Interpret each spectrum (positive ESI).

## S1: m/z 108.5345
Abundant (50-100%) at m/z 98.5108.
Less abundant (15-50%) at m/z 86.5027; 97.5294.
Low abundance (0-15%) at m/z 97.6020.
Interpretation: Likely inorganic or metal-containing ion. This scan alone may not settle the call. Confidence 0.76. It comes off at 87 s.

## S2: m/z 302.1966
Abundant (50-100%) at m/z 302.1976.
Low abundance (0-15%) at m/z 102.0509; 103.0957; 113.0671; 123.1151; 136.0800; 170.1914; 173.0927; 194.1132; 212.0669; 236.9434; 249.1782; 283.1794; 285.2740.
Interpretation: Low-mass fragments fit 170.1914 C11H24N+. It comes off at 92 s.

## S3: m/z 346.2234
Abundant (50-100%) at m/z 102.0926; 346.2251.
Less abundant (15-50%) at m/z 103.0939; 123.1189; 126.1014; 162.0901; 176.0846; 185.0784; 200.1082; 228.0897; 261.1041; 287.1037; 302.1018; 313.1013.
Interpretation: Low-mass fragments fit 102.0926 C5H12NO+. It comes off at 118 s.

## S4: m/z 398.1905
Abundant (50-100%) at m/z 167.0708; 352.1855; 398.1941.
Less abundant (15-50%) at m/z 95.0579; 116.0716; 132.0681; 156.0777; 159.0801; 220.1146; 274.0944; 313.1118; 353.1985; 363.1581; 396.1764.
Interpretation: Mass differences fit CH2O2 to 352.1855. Low-mass fragments fit 116.0716 C5H10NO2+. It comes off at 132 s.

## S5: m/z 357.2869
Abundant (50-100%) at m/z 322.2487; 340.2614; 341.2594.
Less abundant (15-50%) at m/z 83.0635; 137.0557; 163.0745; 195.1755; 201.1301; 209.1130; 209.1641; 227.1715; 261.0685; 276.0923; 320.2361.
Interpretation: Mass differences fit NH3 to 340.2614, H2O + NH3 to 322.2487. It comes off at 151 s.

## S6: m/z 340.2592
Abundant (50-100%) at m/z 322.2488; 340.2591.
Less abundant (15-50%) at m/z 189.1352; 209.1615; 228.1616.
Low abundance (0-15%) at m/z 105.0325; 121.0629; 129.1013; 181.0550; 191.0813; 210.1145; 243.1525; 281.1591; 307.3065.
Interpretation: Tentative composition C18H34N3O3+. The call may need more than this one scan. It comes off at 152 s.

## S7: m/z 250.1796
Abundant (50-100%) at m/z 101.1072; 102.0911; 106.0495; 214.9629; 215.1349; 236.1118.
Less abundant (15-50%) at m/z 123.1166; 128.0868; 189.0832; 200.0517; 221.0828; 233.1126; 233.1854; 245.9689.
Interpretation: Low-mass fragments fit 123.1166 C9H15+, 101.1072 C5H13N2+. It comes off at 156 s.

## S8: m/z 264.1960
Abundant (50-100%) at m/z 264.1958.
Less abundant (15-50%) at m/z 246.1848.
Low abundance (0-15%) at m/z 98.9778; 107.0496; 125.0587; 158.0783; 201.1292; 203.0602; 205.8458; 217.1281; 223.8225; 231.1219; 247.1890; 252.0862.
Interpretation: C16H26NO2+; most likely C16H25NO2 as [M+H]+. No structure assigned. It comes off at 157 s.

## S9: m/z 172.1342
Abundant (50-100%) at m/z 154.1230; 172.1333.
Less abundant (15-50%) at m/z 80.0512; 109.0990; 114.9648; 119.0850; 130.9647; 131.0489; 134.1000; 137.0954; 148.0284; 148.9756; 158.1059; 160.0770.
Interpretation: C9H18NO2+; most likely C9H17NO2 as [M+H]+. No structure assigned. Much of the strong signal is not assigned to this ion. It comes off at 161 s.

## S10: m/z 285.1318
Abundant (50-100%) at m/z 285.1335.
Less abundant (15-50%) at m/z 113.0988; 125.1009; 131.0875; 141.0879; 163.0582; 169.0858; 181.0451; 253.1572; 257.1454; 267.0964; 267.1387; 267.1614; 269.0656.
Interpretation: Tentative composition C12H22NaO6+. This ion alone may not settle the call. Much of the strong signal is not assigned to this ion. It comes off at 180 s.

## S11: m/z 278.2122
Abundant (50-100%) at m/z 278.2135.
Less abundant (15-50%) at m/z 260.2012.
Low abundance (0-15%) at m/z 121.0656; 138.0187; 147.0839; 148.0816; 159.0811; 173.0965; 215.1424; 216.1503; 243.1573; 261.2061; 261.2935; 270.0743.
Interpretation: C17H28NO2+; most likely C17H27NO2 as [M+H]+. No structure assigned. This scan alone may not settle the call. Confidence 0.76. It comes off at 198 s.
Annotated peaks: m/z 121.0656 C8H9O+; m/z 215.1424 C15H19O+ (C2H9NO lost); m/z 260.2012 C17H26NO+ (H2O lost); m/z 278.2135 precursor
Possible structures for C17H27NO2 [M+H]+ (probability): Venlafaxine, COc1ccc(C(CN(C)C)C2(O)CCCCC2)cc1: 0.23; not listed: 0.77

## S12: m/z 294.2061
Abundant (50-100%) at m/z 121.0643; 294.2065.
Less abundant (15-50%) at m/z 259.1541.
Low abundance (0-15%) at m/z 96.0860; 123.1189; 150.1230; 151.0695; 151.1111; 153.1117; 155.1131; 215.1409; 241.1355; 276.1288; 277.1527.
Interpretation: Tentative composition C17H28NO3+. It comes off at 208 s.

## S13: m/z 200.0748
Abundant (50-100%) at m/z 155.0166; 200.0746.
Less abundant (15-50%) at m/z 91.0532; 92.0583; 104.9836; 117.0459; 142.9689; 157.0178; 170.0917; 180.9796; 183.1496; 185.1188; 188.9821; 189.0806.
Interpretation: Composition C9H14NO2S+; not identified further. This scan alone may not settle the call. It comes off at 238 s.

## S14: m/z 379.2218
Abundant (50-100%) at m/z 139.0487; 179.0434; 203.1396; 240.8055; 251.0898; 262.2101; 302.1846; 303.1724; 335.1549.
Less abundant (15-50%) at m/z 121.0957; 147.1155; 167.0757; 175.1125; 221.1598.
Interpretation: Low-mass fragments fit 121.0957 C4H13N2O2+. It comes off at 240 s.

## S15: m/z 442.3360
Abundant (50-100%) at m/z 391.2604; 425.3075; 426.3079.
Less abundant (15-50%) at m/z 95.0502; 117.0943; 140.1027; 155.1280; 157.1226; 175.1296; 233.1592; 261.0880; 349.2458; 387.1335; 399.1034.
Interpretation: Mass differences fit NH3 to 425.3075. Low-mass fragments fit 95.0502 C6H7O+. It comes off at 253 s.

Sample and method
Organism: Homo sapiens
MS platform: maXis
Run details: clinical group: healthy; treatment: personal products resumed; material: skin swab, Arm; method: C18 positive ESI, maXis Q-TOF; time: week 9
Study: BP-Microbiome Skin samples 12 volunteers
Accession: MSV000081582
